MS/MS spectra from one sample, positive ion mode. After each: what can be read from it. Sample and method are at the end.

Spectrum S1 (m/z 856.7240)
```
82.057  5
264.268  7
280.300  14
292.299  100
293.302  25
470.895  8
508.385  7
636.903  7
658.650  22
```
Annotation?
Tentatively the lipid HexCer 44:1;O3 (C50H97NO9, [M+H]+). Observed at 2.5 min.

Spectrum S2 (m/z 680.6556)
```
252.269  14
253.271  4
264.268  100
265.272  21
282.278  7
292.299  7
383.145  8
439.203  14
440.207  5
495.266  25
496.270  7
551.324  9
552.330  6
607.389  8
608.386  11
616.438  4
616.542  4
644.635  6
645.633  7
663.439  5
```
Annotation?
Formula candidates: C43H86NO4+, score 0.14. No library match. Observed at 0.7 min.

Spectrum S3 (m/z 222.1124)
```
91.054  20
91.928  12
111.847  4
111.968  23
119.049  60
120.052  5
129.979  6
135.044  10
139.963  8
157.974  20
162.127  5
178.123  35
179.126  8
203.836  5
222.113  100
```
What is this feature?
Losses from the precursor: CO2 to 178.123. Fragments: 178.123 C11H16NO+, 135.044 C8H7O2+, 119.049 C8H7O+, 91.054 C7H7+. C12H16NO3+; most likely C12H15NO3 as [M+H]+. No structure assigned. Observed at 12.9 min.
Chance of each structure for C12H15NO3 [M+H]+: CCOC(=O)CNC(=O)c1cccc(C)c1 (13%) | ethyl 2-[(4-methylbenzoyl)amino]acetate, CCOC(=O)CNC(=O)c1ccc(C)cc1 (3%) | something else (84%)

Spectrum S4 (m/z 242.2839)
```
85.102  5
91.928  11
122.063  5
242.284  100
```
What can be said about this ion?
The ion is C16H36N+. Observed at 12.4 min.

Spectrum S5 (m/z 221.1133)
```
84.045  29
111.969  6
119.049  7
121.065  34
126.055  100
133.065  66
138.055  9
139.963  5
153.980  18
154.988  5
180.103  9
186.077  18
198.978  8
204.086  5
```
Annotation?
Losses from the precursor: H2O + NH3 to 186.077. Tentatively 2-acetamido-2-deoxy-beta-d-glucosylamine, CC(=O)NC1C(N)OC(CO)C(O)C1O or a related isomer (C8H16N2O5, [M+H]+). Observed at 0.8 min.
Chance of each structure: 2-acetamido-2-deoxy-beta-d-glucosylamine, CC(=O)NC1C(N)OC(CO)C(O)C1O as [M+H]+ (30%) | CC(=O)NC1C2OCC(O2)C(O)C1O as [M+NH4]+ (7%) | something else (63%)

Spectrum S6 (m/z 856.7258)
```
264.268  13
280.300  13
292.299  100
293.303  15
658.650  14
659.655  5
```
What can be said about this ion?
Fragments: 658.650 C44H84NO2+, 292.299 C20H38N+. Tentatively the lipid HexCer 44:1;O3 (C50H97NO9, [M+H]+). Observed at 0.8 min.

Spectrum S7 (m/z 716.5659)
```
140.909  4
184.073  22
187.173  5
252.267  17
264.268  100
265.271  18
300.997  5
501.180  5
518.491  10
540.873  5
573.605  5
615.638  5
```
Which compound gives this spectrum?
Tentatively the lipid HexCer 34:1;O3 (C40H77NO9, [M+H]+). A better scan would help confirm this. Observed at 12.7 min.

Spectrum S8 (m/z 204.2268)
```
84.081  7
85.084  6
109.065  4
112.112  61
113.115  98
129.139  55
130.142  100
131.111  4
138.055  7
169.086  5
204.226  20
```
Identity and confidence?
Ion formula probably C10H27N4+. The selected precursor is its M+1 isotope peak. Observed at 11.0 min.

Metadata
Organism or sample type: Homo sapiens
Acquired on: Q Exactive
Preparation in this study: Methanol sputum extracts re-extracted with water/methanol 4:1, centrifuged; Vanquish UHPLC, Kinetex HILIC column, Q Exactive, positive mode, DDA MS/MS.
Sample: method: HILIC positive DDA Q Exactive; extract: methanol, then water/methanol 4:1; treatment: tobramycin; clinical group: cystic fibrosis; material: sputum; aspergillus reads: present
Data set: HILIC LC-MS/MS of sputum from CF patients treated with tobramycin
